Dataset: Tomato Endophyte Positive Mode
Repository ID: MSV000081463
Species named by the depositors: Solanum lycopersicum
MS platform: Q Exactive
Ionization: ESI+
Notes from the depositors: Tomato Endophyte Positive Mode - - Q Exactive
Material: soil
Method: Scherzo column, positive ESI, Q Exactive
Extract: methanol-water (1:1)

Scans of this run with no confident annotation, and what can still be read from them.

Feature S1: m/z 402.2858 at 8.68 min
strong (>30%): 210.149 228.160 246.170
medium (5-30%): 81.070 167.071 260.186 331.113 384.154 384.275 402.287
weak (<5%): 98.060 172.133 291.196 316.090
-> Tentative formulas, best first: C21H40NO6+ 0.90. If right, neutral C21H39NO6, [M+H]+. Under C21H40NO6+: fragments: 384.275 C21H38NO5+, 291.196 C18H27O3+, 260.186 C13H26NO4+, 246.170 C12H24NO4+, 228.160 C12H22NO3+, 210.149 C12H20NO2+, 167.071 C9H11O3+, 81.070 C6H9+.

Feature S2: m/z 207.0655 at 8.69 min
strong (>30%): 91.054 [C7H7+] 95.086 119.049 [C8H7O+ loss of C3H4O3] 123.081 [C8H11O+ loss of C3O3] 147.044 [C9H7O2+ loss of C2H4O2] 175.039 [C10H7O3+ loss of CH4O] 179.071 [C10H11O3+ loss of CO] 207.066 [C11H11O4+ precursor]
medium (5-30%): 119.086 [C9H11+ loss of C2O4] 147.117 149.096 161.133 164.047 [C9H8O3+•] 192.042 [C10H8O4+•]
-> Composition C11H11O4+; not identified further. A better scan would help confirm this. (p = 0.98).
Structure candidates for C11H12O5 [M+H-H2O]+, most likely first: 3-(4-hydroxy-2,5-dimethoxyphenyl)prop-2-enoic acid, COc1cc(C=CC(=O)O)c(OC)cc1O, p=0.14; something else, p=0.86

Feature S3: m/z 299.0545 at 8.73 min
strong (>30%): 299.055 [C16H11O6+ precursor]
medium (5-30%): 137.024 [C7H5O3+] 141.018 [C6H5O4+] 165.019 [C8H5O4+] 183.029 [C8H7O5+]
weak (<5%): 135.044 [C8H7O2+]
-> Ion formula probably C16H11O6+. (p = 0.67)

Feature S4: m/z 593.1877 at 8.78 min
strong (>30%): 313.070 [C17H13O6+] 327.086 [C18H15O6+] 351.087 [C20H15O6+] 369.098 [C20H17O7+] 395.113 [C22H19O7+] 413.124 [C22H21O8+] 431.134 [C22H23O9+]
medium (5-30%): 301.071 [C16H13O6+] 312.063 [C17H12O6+•] 336.063 [C19H12O6+•] 339.087 [C19H15O6+] 341.103 [C19H17O6+] 353.103 [C20H17O6+] 357.098 [C19H17O7+]
-> Ion C28H33O14+, likely [M+H]+ of C28H32O14; structure open. (p = 0.97).
Structure candidates for C28H32O14 [M+H]+, most likely first: COc1cc(-c2cc(=O)c3c(O)c(C4CC(O)C(O)C(C)O4)c(OC4OC(CO)C(O)C(O)C4O)cc3o2)ccc1O, p=0.18; Torosaflavone B 3'-O-glucopyranoside, COc1ccc(-c2cc(=O)c3c(O)c(C4CC(O)C(O)C(C)O4)c(O)cc3o2)cc1OC1OC(CO)C(O)C(O)C1O, p=0.05; something else, p=0.77

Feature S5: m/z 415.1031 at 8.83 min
strong (>30%): 299.055 [C16H11O6+] 325.071 [C18H13O6+ loss of C3H6O3] 353.066 [C19H13O7+ loss of C2H6O2] 379.082 [C21H15O7+ loss of 2 H2O] 397.093 [C21H17O8+ loss of H2O]
medium (5-30%): 98.060 252.160 288.181 297.076 [C17H13O5+] 311.055 [C17H11O6+] 329.066 [C17H13O7+ loss of C4H6O2] 337.071 [C19H13O6+ loss of C2H6O3] 351.087 [C20H15O6+ loss of CH2O2 + H2O] 415.103 [C21H19O9+ precursor]
-> Ion C21H19O9+, likely [M+H]+ of C21H18O9; structure open. (p = 0.80)

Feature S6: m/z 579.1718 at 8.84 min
strong (>30%): 299.055 [C16H11O6+] 325.071 [C18H13O6+] 329.066 [C17H13O7+] 353.066 [C19H13O7+] 379.082 397.093 [C21H17O8+] 433.114 [C21H21O10+]
medium (5-30%): 71.050 [C4H7O+] 85.029 [C4H5O2+] 297.075 [C17H13O5+] 311.055 [C17H11O6+] 337.071 [C19H13O6+] 351.087 [C20H15O6+] 415.103 [C21H19O9+]
-> Tentatively CC1OC(OC2C(c3c(O)cc4oc(-c5ccc(O)c(O)c5)cc(=O)c4c3O)OC(C)C(O)C2O)C(O)C(O)C1O or a related isomer (C27H30O14, [M+H]+). Likely class: Flavonoids. (p = 0.52).
Structure candidates for C27H30O14 [M+H]+, most likely first: CC1OC(OC2C(c3c(O)cc4oc(-c5ccc(O)c(O)c5)cc(=O)c4c3O)OC(C)C(O)C2O)C(O)C(O)C1O, p=0.24; something else, p=0.76

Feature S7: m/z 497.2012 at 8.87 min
strong (>30%): 497.200 [C22H34NaO11+ precursor]
medium (5-30%): 245.064 [C8H14NaO7+] 289.053 [C9H14NaO9+] 411.200 [C19H32NaO8+ loss of C3H2O3] 453.210 [C21H34NaO9+ loss of CO2]
weak (<5%): 81.070 [C6H9+] 107.086 [C8H11+] 121.101 [C9H13+] 127.039 [C6H7O3+] 143.082 231.136 [C13H20NaO2+] 249.147 [C13H22NaO3+] 435.200 [C21H32NaO8+ loss of CH2O3] 479.189 [C22H32NaO10+ loss of H2O]
-> Ion C22H34NaO11+, likely [M+Na]+ of C22H34O11; structure open. (p = 0.89)

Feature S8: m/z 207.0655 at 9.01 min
strong (>30%): 91.054 [C7H7+] 95.086 119.049 [C8H7O+ loss of C3H4O3] 123.081 [C8H11O+ loss of C3O3] 147.044 [C9H7O2+ loss of C2H4O2] 149.096 175.039 [C10H7O3+ loss of CH4O] 207.066 [C11H11O4+ precursor]
medium (5-30%): 119.086 [C9H11+ loss of C2O4] 161.133 164.047 [C9H8O3+•] 179.071 [C10H11O3+ loss of CO] 189.128 192.042 [C10H8O4+•]
-> [M+H-H2O]+ of C11H12O5; probably Sinapic acid, COc1cc(C=CC(=O)O)cc(OC)c1O or a near isomer. (p = 0.81).
Structure candidates for C11H12O5 [M+H-H2O]+, most likely first: Sinapic acid, COc1cc(C=CC(=O)O)cc(OC)c1O, p=0.23; 3-(3-hydroxy-4,5-dimethoxyphenyl)prop-2-enoic acid, COc1cc(C=CC(=O)O)cc(O)c1OC, p=0.06; 3-(4-hydroxy-2,5-dimethoxyphenyl)prop-2-enoic acid, COc1cc(C=CC(=O)O)c(OC)cc1O, p=0.05; 3-(3-hydroxy-2,4-dimethoxyphenyl)prop-2-enoic acid, COc1ccc(C=CC(=O)O)c(OC)c1O, p=0.04; 3-(2-hydroxy-3,4-dimethoxyphenyl)prop-2-enoic acid, COc1ccc(C=CC(=O)O)c(O)c1OC, p=0.03; something else, p=0.59

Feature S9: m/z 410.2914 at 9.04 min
strong (>30%): 254.175 [C14H24NO3+] 410.293 [C23H40NO5+ precursor]
medium (5-30%): 70.065 [C4H8N+] 81.069 [C6H9+] 121.065 [C8H9O+] 140.071 [C7H10NO2+] 168.102 [C9H14NO2+] 290.211 [C18H28NO2+] 312.181 [C16H26NO5+ loss of C7H14]
weak (<5%): 93.069 226.181 236.165 [C14H22NO2+] 240.159 [C13H22NO3+] 272.202
-> Ion formula probably C23H40NO5+. A better scan would help confirm this. (p = 0.77)

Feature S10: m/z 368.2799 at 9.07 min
strong (>30%): 145.029 [C9H5O2+] 175.039 177.055 [C10H9O3+] 198.149 [C11H20NO2+] 207.066 368.281 [C21H38NO4+ precursor]
medium (5-30%): 81.070 [C6H9+] 91.054 [C7H7+] 119.049 [C8H7O+] 147.044 [C9H7O2+] 216.160 [C11H22NO3+] 226.181 [C13H24NO2+] 244.191 [C13H26NO3+] 350.269 [C21H36NO3+ loss of H2O]
-> Ion formula probably C21H38NO4+. (p = 0.70)

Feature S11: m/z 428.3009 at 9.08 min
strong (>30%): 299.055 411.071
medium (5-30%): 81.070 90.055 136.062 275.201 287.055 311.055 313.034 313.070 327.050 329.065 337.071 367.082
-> Small ions: 136.062 C5H6N5+, 90.055 C3H8NO2+, 81.070 C6H9+.

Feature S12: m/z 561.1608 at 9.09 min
strong (>30%): 85.029 [C4H5O2+] 283.060 [C16H11O5+] 351.087 [C20H15O6+] 379.082 [C21H15O7+] 397.092 [C21H17O8+] 415.103 [C21H19O9+]
medium (5-30%): 71.050 [C4H7O+] 295.060 [C17H11O5+] 307.060 [C18H11O5+] 309.075 [C18H13O5+] 313.070 [C17H13O6+] 323.092 [C19H15O5+] 325.070 [C18H13O6+] 337.070 [C19H13O6+]
-> [M+H]+ of C27H28O13; probably cassiaoccidentalin A, CC1OC(c2c(O)cc3oc(-c4ccc(O)cc4)cc(=O)c3c2O)C(OC2OC(C)C(O)C(O)C2O)C(=O)C1O or a near isomer. (p = 0.88).
Structure candidates for C27H28O13 [M+H]+, most likely first: cassiaoccidentalin A, CC1OC(c2c(O)cc3oc(-c4ccc(O)cc4)cc(=O)c3c2O)C(OC2OC(C)C(O)C(O)C2O)C(=O)C1O, p=0.16; CC1OC(c2c(O)cc(O)c3c(=O)cc(-c4ccc(O)cc4)oc23)C(OC2OC(C)C(O)C(O)C2O)C(=O)C1O, p=0.04; something else, p=0.80

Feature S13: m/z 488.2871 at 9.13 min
strong (>30%): 136.062 [C5H6N5+] 488.288 [C25H38N5O5+ precursor]
medium (5-30%): 79.055 [C6H7+] 81.070 [C6H9+] 93.070 [C7H9+] 97.101 [C7H13+] 107.086 [C8H11+] 135.054 406.224 [C23H28N5O2+ loss of C2H10O3] 452.266 [C25H34N5O3+ loss of 2 H2O]
weak (<5%): 91.054 [C7H7+] 125.096 [C8H13O+] 326.233 470.273
-> Ion formula probably C25H38N5O5+. (p = 0.83)

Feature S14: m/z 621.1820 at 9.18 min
strong (>30%): 129.055 [C6H9O3+] 299.055 [C16H11O6+] 325.070 [C18H13O6+] 329.066 [C17H13O7+] 353.066 [C19H13O7+] 379.082 [C21H15O7+] 397.092 [C21H17O8+] 433.113 [C21H21O10+]
medium (5-30%): 83.049 [C5H7O+] 111.044 [C6H7O2+] 189.076 [C8H13O5+] 311.054 [C17H11O6+] 351.087 [C20H15O6+] 415.103 [C21H19O9+]
-> Tentatively CC(=O)OC1C(OC2C(c3c(O)cc4oc(-c5ccc(O)cc5)cc(=O)c4c3O)OC(CO)C(O)C2O)OC(C)C(O)C1O or a related isomer (C29H32O15, [M+H]+). (p = 0.51)

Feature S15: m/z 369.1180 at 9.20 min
strong (>30%): 145.029 [C9H5O2+] 175.039 [C10H7O3+] 177.055 [C10H9O3+] 207.066 [C11H11O4+]
medium (5-30%): 81.070 [C6H9+] 91.054 [C7H7+] 117.034 [C8H5O+] 119.049 [C8H7O+] 147.044 [C9H7O2+] 184.133 198.149 216.160 244.191 245.194
-> [M+H]+ of C17H20O9; probably 4-Feruloylquinic acid, COc1cc(C=CC(=O)OC2C(O)CC(O)(C(=O)O)CC2O)ccc1O or a near isomer. (p = 0.73).
Structure candidates for C17H20O9 [M+H]+, most likely first: 4-Feruloylquinic acid, COc1cc(C=CC(=O)OC2C(O)CC(O)(C(=O)O)CC2O)ccc1O, p=0.16; 3-O-Feruloylquinic acid, COc1cc(C=CC(=O)OC2CC(O)(C(=O)O)CC(O)C2O)ccc1O, p=0.13; Methyl chlorogenate, COC(=O)C1(O)CC(O)C(O)C(OC(=O)C=Cc2ccc(O)c(O)c2)C1, p=0.09; COc1cc(C=CC(=O)OC2CC(O)(OC=O)CC(O)C2O)ccc1O, p=0.04; something else, p=0.58

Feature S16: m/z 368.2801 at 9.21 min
strong (>30%): 198.149 [C11H20NO2+] 244.191 [C13H26NO3+]
medium (5-30%): 70.065 [C4H8N+] 81.070 [C6H9+] 145.029 [C9H5O2+] 166.123 [C10H16NO+] 175.039 177.055 [C10H9O3+] 184.133 [C10H18NO2+] 207.066 208.134 [C12H18NO2+] 216.160 [C11H22NO3+] 230.175 [C12H24NO3+] 368.281 [C21H38NO4+ precursor]
-> Ion formula probably C21H38NO4+. (p = 0.78)

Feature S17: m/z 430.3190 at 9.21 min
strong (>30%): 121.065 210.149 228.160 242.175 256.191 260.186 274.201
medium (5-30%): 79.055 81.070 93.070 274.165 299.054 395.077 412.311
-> Small ions: 121.065 C8H9O+, 93.070 C7H9+, 81.070 C6H9+, 79.055 C6H7+.

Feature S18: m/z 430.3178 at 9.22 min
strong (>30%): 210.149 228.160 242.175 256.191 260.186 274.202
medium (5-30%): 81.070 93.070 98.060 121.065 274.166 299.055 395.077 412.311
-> Tentative formulas, best first: C23H44NO6+ 0.82. If right, neutral C23H43NO6, [M+H]+. Under C23H44NO6+: peaks explained: 274.202 C14H28NO4+, 274.166 C13H24NO5+, 260.186 C13H26NO4+, 256.191 C14H26NO3+, 242.175 C13H24NO3+, 228.160 C12H22NO3+, 210.149 C12H20NO2+, 121.065 C8H9O+, 98.060 C5H8NO+, 93.070 C7H9+, 81.070 C6H9+.

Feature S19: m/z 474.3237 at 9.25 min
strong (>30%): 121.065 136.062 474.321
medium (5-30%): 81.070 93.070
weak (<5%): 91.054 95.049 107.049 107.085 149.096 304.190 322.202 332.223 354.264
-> Small ions: 136.062 C5H6N5+, 121.065 C8H9O+, 93.070 C7H9+, 81.070 C6H9+. Tentative formulas, best first: C29H40N5O+ 0.10.

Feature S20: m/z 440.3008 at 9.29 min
strong (>30%): 86.060 [C4H8NO+] 156.102 [C8H14NO2+] 174.113 [C8H16NO3+]
medium (5-30%): 87.044 [C4H7O2+] 88.076 [C4H10NO+] 287.037 289.053
weak (<5%): 98.060 100.076 138.092
-> Ion formula probably C24H42NO6+. (p = 0.81)

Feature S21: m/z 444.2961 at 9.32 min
strong (>30%): 136.062 210.149 [C12H20NO2+] 228.160 [C12H22NO3+] 256.191 [C14H26NO3+] 274.201 [C14H28NO4+]
medium (5-30%): 81.070 [C6H9+] 93.070 [C7H9+] 274.166 [C13H24NO5+] 291.195 319.227 [C20H31O3+] 426.325
weak (<5%): 79.054 [C6H7+] 98.060 109.065 [C7H9O+]
-> Ion formula probably C23H42NO7+. This spectrum alone may not be enough to confirm it. (p = 0.57)

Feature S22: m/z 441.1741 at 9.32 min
strong (>30%): 174.113 177.055 [C10H9O3+] 287.037 [C9H12NaO9+] 397.184 [C18H30NaO8+ loss of CO2] 441.173 [C19H30NaO10+ precursor]
medium (5-30%): 86.060 87.044 [C4H7O2+] 98.060 145.029 [C9H5O2+] 156.102 177.128 [C12H17O+] 265.155 286.201 289.053 [C9H14NaO9+]
-> Ion C19H30NaO10+, likely [M+Na]+ of C19H30O10; structure open. A better scan would help confirm this. (p = 0.91).
Structure candidates for C19H30O10 [M+Na]+, most likely first: CC(C)C1=CC(OC2OC(COC(=O)CC(=O)O)C(O)C(O)C2O)C(C)(O)CC1, p=0.15; C=CC(C)(O)CCC=C(C)COC1OC(COC(=O)CC(=O)O)C(O)C(O)C1O (in silico), p=0.04; something else, p=0.81

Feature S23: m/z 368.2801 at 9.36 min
strong (>30%): 102.091 [C5H12NO+] 207.065
medium (5-30%): 79.055 [C6H7+] 81.070 [C6H9+] 84.081 [C5H10N+] 88.076 [C4H10NO+] 91.054 [C7H7+] 93.070 [C7H9+] 95.086 [C7H11+] 105.070 [C8H9+] 107.086 [C8H11+] 119.049 [C8H7O+] 175.039 276.204
-> Ion formula probably C21H38NO4+. (p = 0.51)

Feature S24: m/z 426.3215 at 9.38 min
strong (>30%): 81.070 [C6H9+] 210.149 [C12H20NO2+] 256.191 [C14H26NO3+] 426.318 [C24H44NO5+ precursor]
medium (5-30%): 70.065 [C4H8N+] 100.076 [C5H10NO+] 160.097 [C7H14NO3+] 182.154 [C11H20NO+] 228.160 [C12H22NO3+] 252.160 [C14H22NO3+] 274.201 [C14H28NO4+] 291.195 319.227 380.282
-> Ion formula probably C24H44NO5+. (p = 0.81)

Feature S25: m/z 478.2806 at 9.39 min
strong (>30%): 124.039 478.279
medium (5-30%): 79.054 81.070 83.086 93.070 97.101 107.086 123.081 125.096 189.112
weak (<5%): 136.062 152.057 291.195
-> Tentative formulas, best first: C26H40NO7+ 0.78. Under C26H40NO7+: fragment formulas: 189.112 C9H17O4+, 125.096 C8H13O+, 124.039 C6H6NO2+, 123.081 C8H11O+, 107.086 C8H11+, 97.101 C7H13+, 93.070 C7H9+, 83.086 C6H11+, 81.070 C6H9+, 79.054 C6H7+.

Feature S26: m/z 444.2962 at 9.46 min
strong (>30%): 210.149 [C12H20NO2+] 228.160 [C12H22NO3+] 256.191 [C14H26NO3+] 274.165 [C13H24NO5+] 274.201 [C14H28NO4+]
medium (5-30%): 79.055 [C6H7+] 81.070 [C6H9+] 93.070 [C7H9+] 136.062 182.154 [C11H20NO+] 192.138 [C12H18NO+] 291.195 319.226 [C20H31O3+] 426.325
-> Ion C23H42NO7+, likely [M+H]+ of C23H41NO7; structure open. A better scan would help confirm this. (p = 0.73)

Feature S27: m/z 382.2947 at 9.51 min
strong (>30%): 81.070 [C6H9+] 90.055 [C3H8NO2+] 93.070 [C7H9+] 95.086 [C7H11+] 105.070 [C8H9+] 275.201 293.211 [C18H29O3+ loss of C4H11NO] 336.253 [C20H34NO3+ loss of C2H6O] 364.248
medium (5-30%): 79.055 [C6H7+] 95.049 [C6H7O+] 119.086 [C9H11+] 133.101 [C10H13+] 318.243 [C20H32NO2+ loss of C2H8O2]
-> Composition C22H40NO4+; not identified further. A better scan would help confirm this. (p = 0.95)

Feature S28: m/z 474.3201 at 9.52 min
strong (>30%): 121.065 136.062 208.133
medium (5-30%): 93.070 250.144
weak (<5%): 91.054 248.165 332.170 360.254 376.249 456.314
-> Small ions: 136.062 C5H6N5+, 121.065 C8H9O+, 93.070 C7H9+.

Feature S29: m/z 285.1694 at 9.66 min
strong (>30%): 81.070 [C6H9+] 91.054 [C7H7+] 99.044 [C5H7O2+] 105.070 [C8H9+] 119.086 [C9H11+] 133.101 [C10H13+] 147.117 [C11H15+] 157.101 [C12H13+] 165.128 [C11H17O+] 175.112 [C12H15O+] 203.107 [C13H15O2+ loss of C2H10O3] 221.118 [C13H17O3+ loss of C2H8O2] 249.149 [C15H21O3+ loss of 2 H2O] 285.168 [C15H25O5+ precursor]
-> Ion C15H25O5+, likely [M+H]+ of C15H24O5; structure open. (p = 0.85)
